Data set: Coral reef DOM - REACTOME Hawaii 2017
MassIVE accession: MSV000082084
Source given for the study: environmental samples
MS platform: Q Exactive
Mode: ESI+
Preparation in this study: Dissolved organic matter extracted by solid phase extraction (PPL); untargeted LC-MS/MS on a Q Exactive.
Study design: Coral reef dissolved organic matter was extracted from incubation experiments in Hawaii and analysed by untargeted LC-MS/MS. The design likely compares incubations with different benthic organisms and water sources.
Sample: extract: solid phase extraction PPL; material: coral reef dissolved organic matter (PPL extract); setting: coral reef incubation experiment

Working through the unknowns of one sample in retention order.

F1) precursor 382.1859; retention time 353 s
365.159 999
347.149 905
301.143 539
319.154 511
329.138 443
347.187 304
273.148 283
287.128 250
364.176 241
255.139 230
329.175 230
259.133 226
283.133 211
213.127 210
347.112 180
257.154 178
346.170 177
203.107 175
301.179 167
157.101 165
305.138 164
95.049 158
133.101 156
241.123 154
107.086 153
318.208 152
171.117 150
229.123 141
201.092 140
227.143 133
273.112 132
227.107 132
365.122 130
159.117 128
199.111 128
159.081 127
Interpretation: Low-mass fragments fit 171.117 C13H15+, 159.117 C12H15+, 157.101 C12H13+, 133.101 C10H13+, 107.086 C8H11+.

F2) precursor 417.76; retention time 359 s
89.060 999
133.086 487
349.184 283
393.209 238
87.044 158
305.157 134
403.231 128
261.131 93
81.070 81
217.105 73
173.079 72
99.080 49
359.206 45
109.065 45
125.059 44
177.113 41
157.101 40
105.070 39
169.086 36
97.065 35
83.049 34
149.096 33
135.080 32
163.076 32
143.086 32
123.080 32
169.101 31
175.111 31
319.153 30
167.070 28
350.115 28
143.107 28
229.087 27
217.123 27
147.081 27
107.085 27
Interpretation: Low-mass fragments fit 133.086 C6H13O3+, 89.060 C4H9O2+, 87.044 C4H7O2+, 81.070 C6H9+. Possible markers: 133.086 (polyethylene glycol unit), 89.060 (polyethylene glycol unit).

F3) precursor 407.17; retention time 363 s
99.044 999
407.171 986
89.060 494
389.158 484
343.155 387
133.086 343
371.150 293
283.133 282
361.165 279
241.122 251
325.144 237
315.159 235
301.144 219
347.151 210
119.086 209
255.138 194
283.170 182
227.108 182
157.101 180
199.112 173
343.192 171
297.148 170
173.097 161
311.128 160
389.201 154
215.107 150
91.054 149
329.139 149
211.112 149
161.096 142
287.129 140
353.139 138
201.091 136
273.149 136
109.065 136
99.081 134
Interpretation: Low-mass fragments fit 157.101 C12H13+, 133.086 C6H13O3+, 119.086 C9H11+, 109.065 C7H9O+, 99.081 C6H11O+, 99.044 C5H7O2+, 91.054 C7H7+, 89.060 C4H9O2+. Possible markers: 133.086 (polyethylene glycol unit), 89.060 (polyethylene glycol unit).

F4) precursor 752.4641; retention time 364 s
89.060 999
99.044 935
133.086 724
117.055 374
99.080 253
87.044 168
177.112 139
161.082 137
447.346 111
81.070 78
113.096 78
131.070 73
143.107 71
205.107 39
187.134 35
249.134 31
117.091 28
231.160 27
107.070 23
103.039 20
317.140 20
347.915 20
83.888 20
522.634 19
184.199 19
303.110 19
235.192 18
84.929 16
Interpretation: Low-mass fragments fit 133.086 C6H13O3+, 131.070 C6H11O3+, 117.055 C5H9O3+, 113.096 C7H13O+, 99.080 C6H11O+, 99.044 C5H7O2+, 89.060 C4H9O2+, 87.044 C4H7O2+, 81.070 C6H9+. Possible markers: 133.086 (polyethylene glycol unit), 89.060 (polyethylene glycol unit).

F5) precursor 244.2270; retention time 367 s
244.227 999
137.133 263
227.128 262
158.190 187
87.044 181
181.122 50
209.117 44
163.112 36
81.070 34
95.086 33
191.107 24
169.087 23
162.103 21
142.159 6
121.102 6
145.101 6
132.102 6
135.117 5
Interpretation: Low-mass fragments fit 158.190 C10H24N+, 87.044 C4H7O2+.

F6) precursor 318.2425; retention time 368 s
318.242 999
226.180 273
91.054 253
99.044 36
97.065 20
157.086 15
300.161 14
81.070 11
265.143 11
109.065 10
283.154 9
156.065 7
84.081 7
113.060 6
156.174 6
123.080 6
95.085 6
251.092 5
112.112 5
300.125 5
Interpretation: Low-mass fragments fit 99.044 C5H7O2+, 97.065 C6H9O+, 91.054 C7H7+. Possible markers: 91.054 (benzyl or tropylium).

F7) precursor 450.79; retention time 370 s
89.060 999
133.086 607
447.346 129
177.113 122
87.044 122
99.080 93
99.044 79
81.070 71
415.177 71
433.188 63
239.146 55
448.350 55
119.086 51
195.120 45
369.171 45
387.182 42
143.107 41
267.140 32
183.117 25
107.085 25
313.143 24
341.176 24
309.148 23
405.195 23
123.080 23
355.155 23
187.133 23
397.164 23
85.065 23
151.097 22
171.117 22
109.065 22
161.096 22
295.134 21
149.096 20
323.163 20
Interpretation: Low-mass fragments fit 133.086 C6H13O3+, 119.086 C9H11+, 99.080 C6H11O+, 99.044 C5H7O2+, 89.060 C4H9O2+, 87.044 C4H7O2+, 81.070 C6H9+. Possible markers: 133.086 (polyethylene glycol unit), 89.060 (polyethylene glycol unit).

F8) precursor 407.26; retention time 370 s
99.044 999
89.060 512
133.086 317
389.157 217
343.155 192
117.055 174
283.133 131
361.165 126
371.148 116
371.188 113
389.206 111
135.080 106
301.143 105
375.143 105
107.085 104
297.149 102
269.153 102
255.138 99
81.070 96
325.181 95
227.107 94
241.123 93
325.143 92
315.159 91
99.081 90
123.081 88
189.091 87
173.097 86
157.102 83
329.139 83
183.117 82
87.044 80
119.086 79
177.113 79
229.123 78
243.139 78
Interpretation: Low-mass fragments fit 157.102 C12H13+, 135.080 C9H11O+, 133.086 C6H13O3+, 123.081 C8H11O+, 119.086 C9H11+, 117.055 C5H9O3+, 107.085 C8H11+, 99.081 C6H11O+, 99.044 C5H7O2+, 89.060 C4H9O2+, 87.044 C4H7O2+, 81.070 C6H9+. Possible markers: 133.086 (polyethylene glycol unit), 89.060 (polyethylene glycol unit).

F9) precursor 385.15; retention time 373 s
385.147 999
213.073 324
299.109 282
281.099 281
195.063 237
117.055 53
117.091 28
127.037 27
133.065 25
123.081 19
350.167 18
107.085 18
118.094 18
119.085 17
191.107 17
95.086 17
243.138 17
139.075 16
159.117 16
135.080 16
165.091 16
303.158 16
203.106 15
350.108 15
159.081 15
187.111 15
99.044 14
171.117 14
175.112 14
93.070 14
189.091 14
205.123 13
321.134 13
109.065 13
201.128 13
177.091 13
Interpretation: Low-mass fragments fit 123.081 C8H11O+, 119.085 C9H11+, 117.055 C5H9O3+, 107.085 C8H11+, 95.086 C7H11+.

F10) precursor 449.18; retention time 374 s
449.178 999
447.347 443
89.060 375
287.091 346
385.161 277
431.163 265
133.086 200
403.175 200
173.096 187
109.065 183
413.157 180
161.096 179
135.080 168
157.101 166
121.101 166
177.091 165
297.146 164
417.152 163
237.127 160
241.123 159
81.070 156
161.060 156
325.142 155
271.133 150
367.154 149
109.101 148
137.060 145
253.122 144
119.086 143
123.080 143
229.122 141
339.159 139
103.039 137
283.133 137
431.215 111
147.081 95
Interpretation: Low-mass fragments fit 157.101 C12H13+, 133.086 C6H13O3+, 123.080 C8H11O+, 121.101 C9H13+, 119.086 C9H11+, 109.101 C8H13+, 109.065 C7H9O+, 103.039 C4H7O3+, 89.060 C4H9O2+, 81.070 C6H9+. Possible markers: 133.086 (polyethylene glycol unit), 89.060 (polyethylene glycol unit).

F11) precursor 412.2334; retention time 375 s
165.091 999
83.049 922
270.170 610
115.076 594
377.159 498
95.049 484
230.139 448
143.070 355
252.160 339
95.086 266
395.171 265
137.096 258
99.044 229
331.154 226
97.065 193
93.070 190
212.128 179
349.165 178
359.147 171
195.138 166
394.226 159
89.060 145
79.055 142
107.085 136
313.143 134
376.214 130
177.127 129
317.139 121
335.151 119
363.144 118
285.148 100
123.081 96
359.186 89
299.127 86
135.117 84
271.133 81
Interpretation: Low-mass fragments fit 143.070 C7H11O3+, 137.096 C9H13O+, 135.117 C10H15+, 123.081 C8H11O+, 115.076 C6H11O2+, 107.085 C8H11+, 99.044 C5H7O2+, 97.065 C6H9O+, 95.086 C7H11+, 95.049 C6H7O+, 93.070 C7H9+, 89.060 C4H9O2+, 83.049 C5H7O+, 79.055 C6H7+.

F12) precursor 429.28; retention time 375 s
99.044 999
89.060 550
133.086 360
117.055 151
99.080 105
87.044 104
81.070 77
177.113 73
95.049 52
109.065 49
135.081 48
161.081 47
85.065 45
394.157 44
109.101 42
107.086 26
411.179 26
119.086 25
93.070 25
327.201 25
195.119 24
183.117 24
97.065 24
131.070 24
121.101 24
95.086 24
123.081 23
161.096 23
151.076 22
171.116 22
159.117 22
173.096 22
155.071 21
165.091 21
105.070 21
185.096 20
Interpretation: Low-mass fragments fit 133.086 C6H13O3+, 117.055 C5H9O3+, 99.080 C6H11O+, 99.044 C5H7O2+, 95.049 C6H7O+, 89.060 C4H9O2+, 87.044 C4H7O2+, 81.070 C6H9+. Possible markers: 133.086 (polyethylene glycol unit), 89.060 (polyethylene glycol unit).

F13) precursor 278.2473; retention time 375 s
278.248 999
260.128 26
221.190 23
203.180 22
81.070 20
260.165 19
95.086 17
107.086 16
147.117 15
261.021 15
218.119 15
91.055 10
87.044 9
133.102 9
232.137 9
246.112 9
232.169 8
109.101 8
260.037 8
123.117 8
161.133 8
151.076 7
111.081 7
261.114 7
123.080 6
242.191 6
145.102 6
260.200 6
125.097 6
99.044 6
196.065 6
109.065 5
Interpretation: Low-mass fragments fit 161.133 C12H17+, 147.117 C11H15+, 133.102 C10H13+, 125.097 C8H13O+, 123.117 C9H15+, 111.081 C7H11O+, 109.101 C8H13+, 109.065 C7H9O+, 107.086 C8H11+, 95.086 C7H11+, 91.055 C7H7+, 81.070 C6H9+. Possible markers: 91.055 (benzyl or tropylium).

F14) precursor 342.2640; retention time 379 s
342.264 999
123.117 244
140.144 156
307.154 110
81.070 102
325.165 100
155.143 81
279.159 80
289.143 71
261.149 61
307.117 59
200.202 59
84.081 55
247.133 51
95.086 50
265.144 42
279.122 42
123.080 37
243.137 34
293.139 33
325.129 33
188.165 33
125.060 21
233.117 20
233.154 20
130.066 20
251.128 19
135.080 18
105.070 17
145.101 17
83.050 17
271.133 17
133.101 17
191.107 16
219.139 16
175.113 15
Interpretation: Low-mass fragments fit 140.144 C9H18N+, 133.101 C10H13+, 130.066 C9H8N+, 125.060 C7H9O2+, 123.117 C9H15+, 123.080 C8H11O+, 105.070 C8H9+, 95.086 C7H11+, 84.081 C5H10N+, 83.050 C5H7O+, 81.070 C6H9+. Possible markers: 84.081 (lysine or pipecolate immonium).

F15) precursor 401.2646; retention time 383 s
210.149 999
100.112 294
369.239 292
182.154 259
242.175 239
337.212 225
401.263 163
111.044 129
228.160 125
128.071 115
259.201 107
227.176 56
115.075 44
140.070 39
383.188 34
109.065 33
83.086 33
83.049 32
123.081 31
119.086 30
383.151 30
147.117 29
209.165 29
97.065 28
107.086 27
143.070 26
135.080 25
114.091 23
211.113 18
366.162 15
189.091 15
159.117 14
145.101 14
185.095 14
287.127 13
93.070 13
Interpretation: Low-mass fragments fit 128.071 C6H10NO2+, 111.044 C6H7O2+, 100.112 C6H14N+.
